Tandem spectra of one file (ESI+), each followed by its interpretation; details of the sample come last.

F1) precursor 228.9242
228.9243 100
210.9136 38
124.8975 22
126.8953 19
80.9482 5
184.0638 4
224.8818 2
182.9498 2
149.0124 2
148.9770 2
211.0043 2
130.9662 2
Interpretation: Reads as inorganic or metal-containing ion. tR 0.6 min.

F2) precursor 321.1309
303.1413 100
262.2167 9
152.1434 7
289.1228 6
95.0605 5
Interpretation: Ion formula C12H26KO7+; adduct and structure open. Another ion of the same compound would help confirm this. tR 3.0 min.

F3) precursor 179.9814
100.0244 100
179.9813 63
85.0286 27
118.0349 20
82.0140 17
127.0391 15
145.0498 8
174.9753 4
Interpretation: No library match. Formula: undetermined. Precursor loses SO3 to 100.0244. tR 0.7 min.

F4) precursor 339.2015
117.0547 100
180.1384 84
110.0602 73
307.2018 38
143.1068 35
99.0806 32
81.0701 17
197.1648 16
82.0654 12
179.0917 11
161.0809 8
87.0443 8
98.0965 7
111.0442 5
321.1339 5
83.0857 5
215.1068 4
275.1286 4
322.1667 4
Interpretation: Ion formula probably C15H31O8+. A better scan would help confirm this. Much of the strong signal is not assigned to this ion. tR 5.2 min.

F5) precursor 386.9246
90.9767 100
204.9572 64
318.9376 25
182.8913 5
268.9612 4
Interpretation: Reads as inorganic or metal-containing ion. tR 0.6 min.

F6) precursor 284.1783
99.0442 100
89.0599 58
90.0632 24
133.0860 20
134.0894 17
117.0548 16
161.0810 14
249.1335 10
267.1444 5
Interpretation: Ion formula probably C12H27O7+. What was isolated is the M+1 isotope of that ion. tR 3.0 min.

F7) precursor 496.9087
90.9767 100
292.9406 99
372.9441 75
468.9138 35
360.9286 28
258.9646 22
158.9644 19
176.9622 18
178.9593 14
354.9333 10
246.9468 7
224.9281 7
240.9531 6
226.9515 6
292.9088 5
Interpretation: Reads as inorganic or metal-containing ion. tR 0.6 min.

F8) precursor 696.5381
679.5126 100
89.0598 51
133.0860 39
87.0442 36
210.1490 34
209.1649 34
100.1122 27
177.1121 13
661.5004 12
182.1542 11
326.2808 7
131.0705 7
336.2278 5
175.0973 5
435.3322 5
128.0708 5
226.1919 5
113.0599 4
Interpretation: Ion formula probably C36H70N7O6+. Another ion of the same compound would help confirm this. tR 5.5 min.
Assigned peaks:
  679.5126: C36H67N6O6+ loss of NH3
  661.5004: C36H65N6O5+ loss of H2O + NH3
  336.2278: C18H30N3O3+
  326.2808: C18H36N3O2+
  226.1919: C12H24N3O+
  210.1490: C12H20NO2+
  209.1649: C12H21N2O+
  182.1542: C11H20NO+
  131.0705: C6H11O3+
  128.0708: C6H10NO2+
  113.0599: C6H9O2+
  100.1122: C6H14N+
  87.0442: C4H7O2+

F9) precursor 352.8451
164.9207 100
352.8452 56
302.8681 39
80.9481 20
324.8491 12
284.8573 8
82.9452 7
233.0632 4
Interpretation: Reads as inorganic or metal-containing ion. tR 0.7 min.

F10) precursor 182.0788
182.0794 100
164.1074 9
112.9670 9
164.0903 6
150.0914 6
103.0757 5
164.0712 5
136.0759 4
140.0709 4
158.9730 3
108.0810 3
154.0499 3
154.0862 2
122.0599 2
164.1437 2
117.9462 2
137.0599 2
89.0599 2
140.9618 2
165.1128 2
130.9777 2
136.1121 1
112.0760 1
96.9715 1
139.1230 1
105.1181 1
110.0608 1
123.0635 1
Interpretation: Ion formula C7H13NNaO3+; adduct and structure open. Another ion of the same compound would help confirm this. tR 2.2 min.

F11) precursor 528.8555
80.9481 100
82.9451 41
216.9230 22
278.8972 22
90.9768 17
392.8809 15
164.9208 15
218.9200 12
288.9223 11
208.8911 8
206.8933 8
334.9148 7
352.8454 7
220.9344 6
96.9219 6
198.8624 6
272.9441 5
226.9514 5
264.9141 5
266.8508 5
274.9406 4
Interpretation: Reads as inorganic or metal-containing ion. tR 0.6 min.

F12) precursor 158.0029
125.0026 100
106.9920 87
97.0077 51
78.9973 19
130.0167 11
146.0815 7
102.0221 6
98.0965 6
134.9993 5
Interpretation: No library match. Formula: undetermined. tR 0.6 min.

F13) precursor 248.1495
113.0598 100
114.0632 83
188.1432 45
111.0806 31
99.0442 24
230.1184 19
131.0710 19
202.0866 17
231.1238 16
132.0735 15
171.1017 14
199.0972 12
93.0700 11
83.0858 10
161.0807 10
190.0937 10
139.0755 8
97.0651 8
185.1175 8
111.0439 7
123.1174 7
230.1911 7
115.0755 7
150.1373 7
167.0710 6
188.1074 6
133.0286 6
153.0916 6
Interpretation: Ion C11H22NO5+, likely [M+NH4]+ of C11H18O5; structure open. tR 6.1 min.
Assigned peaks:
  231.1238: C11H19O5+ loss of NH3
  199.0972: C10H15O4+ loss of CH7NO
  185.1175: C10H17O3+ loss of CH5NO2
  171.1017: C9H15O3+ loss of C2H7NO2
  167.0710: C9H11O3+ loss of C2H11NO2
  161.0807: C7H13O4+ loss of C4H9NO
  153.0916: C9H13O2+ loss of C2H9NO3
  139.0755: C8H11O2+ loss of C3H11NO3
  133.0286: C8H5O2+ loss of C3H17NO3
  131.0710: C6H11O3+ loss of C5H11NO2
  123.1174: C9H15+ loss of C2H7NO5
  115.0755: C6H11O2+ loss of C5H11NO3
  113.0598: C6H9O2+ loss of C5H13NO3
  111.0806: C7H11O+ loss of C4H11NO4
  111.0439: C6H7O2+ loss of C5H15NO3
  99.0442: C5H7O2+ loss of C6H15NO3
  97.0651: C6H9O+ loss of C5H13NO4
  93.0700: C7H9+ loss of C4H13NO5
  83.0858: C6H11+ loss of C5H11NO5

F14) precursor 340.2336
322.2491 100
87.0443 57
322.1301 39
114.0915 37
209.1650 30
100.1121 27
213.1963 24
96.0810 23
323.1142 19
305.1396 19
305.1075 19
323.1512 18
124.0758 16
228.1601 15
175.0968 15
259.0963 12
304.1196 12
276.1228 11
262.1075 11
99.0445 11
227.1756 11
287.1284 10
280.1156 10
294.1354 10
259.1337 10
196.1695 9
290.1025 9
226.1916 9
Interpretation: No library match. Formula: undetermined. Low-mass fragments fit 124.0758 C7H10NO+, 114.0915 C6H12NO+, 100.1121 C6H14N+, 99.0445 C5H7O2+, 96.0810 C6H10N+, 87.0443 C4H7O2+. tR 4.1 min.

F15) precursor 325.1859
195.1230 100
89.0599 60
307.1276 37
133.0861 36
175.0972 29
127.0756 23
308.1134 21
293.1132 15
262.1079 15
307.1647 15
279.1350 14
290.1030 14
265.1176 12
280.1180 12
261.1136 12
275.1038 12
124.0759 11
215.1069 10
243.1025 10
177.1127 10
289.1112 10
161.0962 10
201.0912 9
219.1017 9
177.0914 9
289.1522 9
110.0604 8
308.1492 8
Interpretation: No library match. Formula: undetermined. Low-mass fragments fit 133.0861 C6H13O3+, 124.0759 C7H10NO+, 110.0604 C6H8NO+, 89.0599 C4H9O2+. Possible markers: 133.0861 (polyethylene glycol unit), 89.0599 (polyethylene glycol unit). tR 3.7 min.

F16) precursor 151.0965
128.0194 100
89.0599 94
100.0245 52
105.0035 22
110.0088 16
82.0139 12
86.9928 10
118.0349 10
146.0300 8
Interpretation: Ion formula C6H15O4+; adduct and structure open. Much of the strong signal is not assigned to this ion. tR 1.8 min.

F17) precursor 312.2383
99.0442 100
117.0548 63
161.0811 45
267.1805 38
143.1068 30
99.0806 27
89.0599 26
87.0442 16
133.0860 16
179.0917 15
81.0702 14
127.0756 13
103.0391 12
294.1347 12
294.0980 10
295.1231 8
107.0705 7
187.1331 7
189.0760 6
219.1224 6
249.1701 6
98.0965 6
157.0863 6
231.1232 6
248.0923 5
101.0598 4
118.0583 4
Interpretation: Ion C14H34NO6+, likely [M+NH4]+ of C14H30O6; structure open. A better scan would help confirm this. tR 3.9 min.
Assigned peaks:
  267.1805: C12H27O6+ loss of C2H7N
  249.1701: C12H25O5+ loss of C2H9NO
  161.0811: C7H13O4+ loss of C7H21NO2
  157.0863: C8H13O3+ loss of C6H21NO3
  143.1068: C8H15O2+ loss of C6H19NO4
  133.0860: C6H13O3+ loss of C8H21NO3
  127.0756: C7H11O2+ loss of C7H23NO4
  117.0548: C5H9O3+ loss of C9H25NO3
  107.0705: C4H11O3+
  103.0391: C4H7O3+
  101.0598: C5H9O2+
  99.0806: C6H11O+
  99.0442: C5H7O2+
  89.0599: C4H9O2+
  87.0442: C4H7O2+
  81.0702: C6H9+

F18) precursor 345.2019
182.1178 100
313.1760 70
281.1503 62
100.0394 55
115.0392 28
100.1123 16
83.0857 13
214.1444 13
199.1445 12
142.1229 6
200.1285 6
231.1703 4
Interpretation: [M+H]+ of C16H28N2O6, probably COC(=O)CCC(=O)NCCCCCCNC(=O)CCC(=O)OC. tR 4.9 min.
Structure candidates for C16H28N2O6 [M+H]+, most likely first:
  COC(=O)CCC(=O)NCCCCCCNC(=O)CCC(=O)OC 70%
  not listed 30%
Assigned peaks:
  313.1760: C15H25N2O5+ loss of CH4O
  281.1503: C14H21N2O4+ loss of C2H8O2
  231.1703: C11H23N2O3+ (*NCCCCCCNC(=O)CCC(=O)OC)
  214.1444: C11H20NO3+ (*CCCCCCNC(=O)CCC(=O)OC)
  200.1285: C10H18NO3+ (*CCCCCNC(=O)CCC(=O)OC)
  199.1445: C10H19N2O2+ loss of C6H10O4
  182.1178: C10H16NO2+ loss of C6H13NO4
  142.1229: C8H16NO+
  115.0392: C5H7O3+ (*C(=O)CCC(=O)OC)
  100.1123: C6H14N+
  100.0394: C4H6NO2+
  83.0857: C6H11+

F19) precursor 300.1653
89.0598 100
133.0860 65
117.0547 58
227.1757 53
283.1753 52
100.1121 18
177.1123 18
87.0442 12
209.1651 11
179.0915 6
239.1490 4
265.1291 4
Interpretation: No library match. Formula candidates: C11H26NO8+ (score 0.37, explains 73%). Low-mass fragments fit 133.0860 C6H13O3+, 100.1121 C6H14N+, 89.0598 C4H9O2+, 87.0442 C4H7O2+. Possible markers: 133.0860 (polyethylene glycol unit), 89.0598 (polyethylene glycol unit). tR 3.1 min.

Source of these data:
Source given for the study: environmental samples
Mass spectrometer: Q Exactive
Material: reef water dissolved organic matter
Setting: coral reef
Title: Moorea2021 Diel PearlJam Recharge
